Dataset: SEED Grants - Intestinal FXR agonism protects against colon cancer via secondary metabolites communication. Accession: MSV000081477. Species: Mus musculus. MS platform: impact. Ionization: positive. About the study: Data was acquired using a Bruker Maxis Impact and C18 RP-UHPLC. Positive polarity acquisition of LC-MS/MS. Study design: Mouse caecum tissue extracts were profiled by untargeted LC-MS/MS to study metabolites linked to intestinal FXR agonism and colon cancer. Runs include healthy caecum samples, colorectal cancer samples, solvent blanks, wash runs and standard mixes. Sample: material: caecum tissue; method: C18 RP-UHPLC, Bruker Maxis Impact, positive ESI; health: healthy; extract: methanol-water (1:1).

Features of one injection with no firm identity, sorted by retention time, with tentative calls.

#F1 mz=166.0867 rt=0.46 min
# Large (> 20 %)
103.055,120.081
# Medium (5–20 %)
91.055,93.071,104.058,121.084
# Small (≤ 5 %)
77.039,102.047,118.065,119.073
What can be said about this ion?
[M+H]+ of C9H11NO2; best candidate, uncertain: Phenylalanine, NC(Cc1ccccc1)C(=O)O. (p = 0.67).
Chance of each structure for C9H11NO2 [M+H]+: 0.67 Phenylalanine, NC(Cc1ccccc1)C(=O)O; 0.33 none of these

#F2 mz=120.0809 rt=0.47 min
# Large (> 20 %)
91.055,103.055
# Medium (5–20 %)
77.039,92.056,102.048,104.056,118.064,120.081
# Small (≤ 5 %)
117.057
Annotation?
Ion formula C8H10N+; adduct and structure open. This scan alone may not settle the call. (p = 0.98)

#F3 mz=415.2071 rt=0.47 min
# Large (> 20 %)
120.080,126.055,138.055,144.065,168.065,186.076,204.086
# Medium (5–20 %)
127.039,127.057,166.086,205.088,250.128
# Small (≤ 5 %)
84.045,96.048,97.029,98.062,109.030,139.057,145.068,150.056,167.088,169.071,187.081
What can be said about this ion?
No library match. Tentative formulas, best first: C19H31N2O8+ 0.50. Low-mass fragments fit 144.065 C6H10NO3+, 138.055 C7H8NO2+, 127.039 C6H7O3+, 126.055 C6H8NO2+, 120.080 C8H10N+. Often a marker: 120.080 (phenylalanine immonium); isomers are possible.

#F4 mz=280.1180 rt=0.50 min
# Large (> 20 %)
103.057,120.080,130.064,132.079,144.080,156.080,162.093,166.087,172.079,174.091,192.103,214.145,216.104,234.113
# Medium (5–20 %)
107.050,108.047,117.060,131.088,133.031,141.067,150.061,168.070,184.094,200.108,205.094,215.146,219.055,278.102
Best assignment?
Ion formula probably C14H18NO5+. (p = 0.89).
Chance of each structure for C14H17NO5 [M+H]+: 0.15 5-[[(1S)-1-carboxy-2-phenylethyl]amino]-5-oxopentanoic acid, O=C(O)CCCC(=O)NC(Cc1ccccc1)C(=O)O; 0.03 CC(=O)OC(C)C(=O)NC(Cc1ccccc1)C(=O)O (in silico); 0.82 none of these

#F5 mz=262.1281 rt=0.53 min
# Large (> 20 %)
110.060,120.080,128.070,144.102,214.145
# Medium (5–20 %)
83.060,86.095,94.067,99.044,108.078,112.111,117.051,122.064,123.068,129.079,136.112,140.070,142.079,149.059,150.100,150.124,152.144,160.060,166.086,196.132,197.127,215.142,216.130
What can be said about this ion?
Assigned ions: 144.102 C7H14NO2+, 140.070 C7H10NO2+, 128.070 C6H10NO2+, 120.080 C8H10N+, 110.060 C6H8NO+, 99.044 C5H7O2+. Ion formula probably C11H20NO6+. (p = 0.58)

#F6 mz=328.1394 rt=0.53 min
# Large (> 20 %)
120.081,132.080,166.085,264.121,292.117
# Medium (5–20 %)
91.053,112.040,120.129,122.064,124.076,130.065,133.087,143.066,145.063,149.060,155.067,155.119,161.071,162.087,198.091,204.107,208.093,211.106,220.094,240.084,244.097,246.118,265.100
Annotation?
Ion formula probably C15H22NO7+. Another ion of the same compound would help confirm this. (p = 0.74)

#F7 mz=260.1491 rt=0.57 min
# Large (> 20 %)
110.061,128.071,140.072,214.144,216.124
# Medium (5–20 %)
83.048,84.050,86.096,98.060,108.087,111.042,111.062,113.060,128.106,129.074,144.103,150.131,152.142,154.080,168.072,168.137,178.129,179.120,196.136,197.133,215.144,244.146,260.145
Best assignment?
Ion formula C12H22NO5+; adduct and structure open. This scan alone may not settle the call. (p = 0.98)

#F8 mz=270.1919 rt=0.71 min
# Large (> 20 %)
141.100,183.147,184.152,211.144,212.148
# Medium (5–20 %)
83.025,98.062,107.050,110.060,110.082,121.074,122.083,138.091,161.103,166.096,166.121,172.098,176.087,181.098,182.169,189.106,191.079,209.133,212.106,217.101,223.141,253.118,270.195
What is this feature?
Peaks explained: 211.144 C11H19N2O2+, 161.103 C5H13N4O2+, 138.091 C8H12NO+, 110.060 C6H8NO+. [M+H]+ of C12H23N5O2; a weak lead is cyclo(L-Leu-Arg), CC(C)CC1NC(=O)C(CCCNC(=N)N)NC1=O or something close to it. Class: Carboxylic acids and derivatives. (p = 0.50).
Chance of each structure for C12H23N5O2 [M+H]+: 0.40 cyclo(L-Leu-Arg), CC(C)CC1NC(=O)C(CCCNC(=N)N)NC1=O; 0.05 CCC(C)C1NC(=O)C(CCCNC(=N)N)NC1=O (in silico); 0.55 none of these

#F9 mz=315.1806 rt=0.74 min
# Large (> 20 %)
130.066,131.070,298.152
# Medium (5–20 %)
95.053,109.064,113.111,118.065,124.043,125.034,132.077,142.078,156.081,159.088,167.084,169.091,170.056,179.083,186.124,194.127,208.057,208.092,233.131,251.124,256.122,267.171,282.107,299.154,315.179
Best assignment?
Ion formula probably C17H23N4O2+. (p = 0.52)

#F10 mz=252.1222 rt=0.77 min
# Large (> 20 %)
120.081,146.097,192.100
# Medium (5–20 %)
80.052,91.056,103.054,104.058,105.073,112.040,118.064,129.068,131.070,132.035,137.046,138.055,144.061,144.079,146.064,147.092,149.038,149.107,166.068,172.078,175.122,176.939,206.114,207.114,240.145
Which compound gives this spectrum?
Ion C13H18NO4+, likely [M+H]+ of C13H17NO4; structure open. Class: Carboxylic acids and derivatives. (p = 0.87).
Chance of each structure for C13H17NO4 [M+H]+: 0.15 2-[[(2R)-1-phenylpropan-2-yl]amino]butanedioic acid, CC(Cc1ccccc1)NC(CC(=O)O)C(=O)O; 0.05 1-methyl hydrogen 3-phenyl-2(s),2'(s)-iminodipropionate, COC(=O)C(Cc1ccccc1)NC(C)C(=O)O; 0.80 none of these

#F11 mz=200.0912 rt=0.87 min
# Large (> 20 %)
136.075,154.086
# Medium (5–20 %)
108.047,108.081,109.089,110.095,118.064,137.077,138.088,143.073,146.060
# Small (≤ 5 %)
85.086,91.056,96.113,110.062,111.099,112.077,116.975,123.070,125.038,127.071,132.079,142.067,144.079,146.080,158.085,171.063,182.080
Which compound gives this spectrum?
Ion C9H14NO4+, likely [M+H]+ of C9H13NO4; structure open. (p = 0.85)

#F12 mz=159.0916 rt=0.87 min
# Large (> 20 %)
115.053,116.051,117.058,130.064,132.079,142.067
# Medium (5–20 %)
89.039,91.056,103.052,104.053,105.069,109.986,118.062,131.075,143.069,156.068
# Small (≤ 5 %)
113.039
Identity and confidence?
Ion formula C10H11N2+; adduct and structure open. This scan alone may not settle the call.

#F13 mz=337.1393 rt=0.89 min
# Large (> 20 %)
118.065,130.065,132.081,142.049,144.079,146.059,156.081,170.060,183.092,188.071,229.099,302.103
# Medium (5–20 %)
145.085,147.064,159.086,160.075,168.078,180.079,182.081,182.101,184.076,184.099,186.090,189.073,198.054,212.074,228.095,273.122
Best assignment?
Ion C16H21N2O6+, likely [M+H]+ of C16H20N2O6; structure open. (p = 0.91).
Chance of each structure for C16H20N2O6 [M+H]+: 0.08 NC(Cc1cn(C2OCC(O)C(O)C2O)c2ccccc12)C(=O)O; 0.08 NC(Cc1c(C2OCC(O)C(O)C2O)[nH]c2ccccc12)C(=O)O; 0.05 NC(Cc1cn(C2OC(CO)C(O)C2O)c2ccccc12)C(=O)O (in silico); 0.05 O=C(O)C1Cc2c([nH]c3ccccc23)C(C(O)C(O)C(O)CO)N1; 0.74 none of these

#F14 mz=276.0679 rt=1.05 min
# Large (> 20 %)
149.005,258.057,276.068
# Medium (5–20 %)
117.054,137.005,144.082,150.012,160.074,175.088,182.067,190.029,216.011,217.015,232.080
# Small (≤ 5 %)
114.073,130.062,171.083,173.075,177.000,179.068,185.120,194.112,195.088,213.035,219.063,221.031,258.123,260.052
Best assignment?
Ion C14H14NO3S+, likely [M+H]+ of C14H13NO3S; structure open. This scan alone may not settle the call. (p = 0.71)

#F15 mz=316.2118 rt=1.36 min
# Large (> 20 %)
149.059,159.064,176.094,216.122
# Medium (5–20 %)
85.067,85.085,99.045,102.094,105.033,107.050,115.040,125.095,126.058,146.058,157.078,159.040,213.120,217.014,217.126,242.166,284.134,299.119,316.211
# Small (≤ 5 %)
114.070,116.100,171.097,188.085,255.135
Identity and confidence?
[M+H]+ of C16H29NO5; best candidate, uncertain: COC(=O)CCC(=O)OCCN1C(C)(C)CC(O)CC1(C)C. Class: Fatty Acyls. This scan alone may not settle the call. (p = 0.67).
Chance of each structure for C16H29NO5 [M+H]+: 0.67 COC(=O)CCC(=O)OCCN1C(C)(C)CC(O)CC1(C)C; 0.03 C=C(CC(=O)OC)OOCCN1C(C)(C)CC(O)CC1(C)C; 0.30 none of these

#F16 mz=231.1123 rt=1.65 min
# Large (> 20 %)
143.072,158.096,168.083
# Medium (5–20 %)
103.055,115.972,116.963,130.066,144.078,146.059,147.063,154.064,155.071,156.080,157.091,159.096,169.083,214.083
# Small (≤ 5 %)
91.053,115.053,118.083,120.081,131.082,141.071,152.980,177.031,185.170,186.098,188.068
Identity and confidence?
[M+H]+ of C13H14N2O2, probably Tetrahydroharman-3-carboxylic acid, CC1NC(C(=O)O)Cc2c1[nH]c1ccccc21. Class: Harmala alkaloids. This scan alone may not settle the call. (p = 0.80).
Chance of each structure for C13H14N2O2 [M+H]+: 0.80 Tetrahydroharman-3-carboxylic acid, CC1NC(C(=O)O)Cc2c1[nH]c1ccccc21; 0.20 none of these

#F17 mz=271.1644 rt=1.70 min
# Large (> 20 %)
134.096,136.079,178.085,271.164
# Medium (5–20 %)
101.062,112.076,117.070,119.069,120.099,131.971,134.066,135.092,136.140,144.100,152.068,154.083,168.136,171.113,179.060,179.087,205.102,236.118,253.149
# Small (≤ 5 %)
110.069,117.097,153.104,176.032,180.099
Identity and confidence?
Ion formula probably C13H23N2O4+. This scan alone may not settle the call.

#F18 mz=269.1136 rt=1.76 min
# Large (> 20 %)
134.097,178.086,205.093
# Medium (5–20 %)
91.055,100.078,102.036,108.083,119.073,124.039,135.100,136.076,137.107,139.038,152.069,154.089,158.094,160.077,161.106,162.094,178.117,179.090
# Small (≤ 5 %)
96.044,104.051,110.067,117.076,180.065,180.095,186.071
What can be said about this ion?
Ion formula C12H17N2O5+; adduct and structure open. This scan alone may not settle the call. (p = 0.95)

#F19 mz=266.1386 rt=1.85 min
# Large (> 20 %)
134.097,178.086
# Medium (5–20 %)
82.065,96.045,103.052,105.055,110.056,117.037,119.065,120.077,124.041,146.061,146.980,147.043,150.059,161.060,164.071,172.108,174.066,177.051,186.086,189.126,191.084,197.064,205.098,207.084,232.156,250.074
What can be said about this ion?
Ion formula probably C14H20NO4+. (p = 0.80)
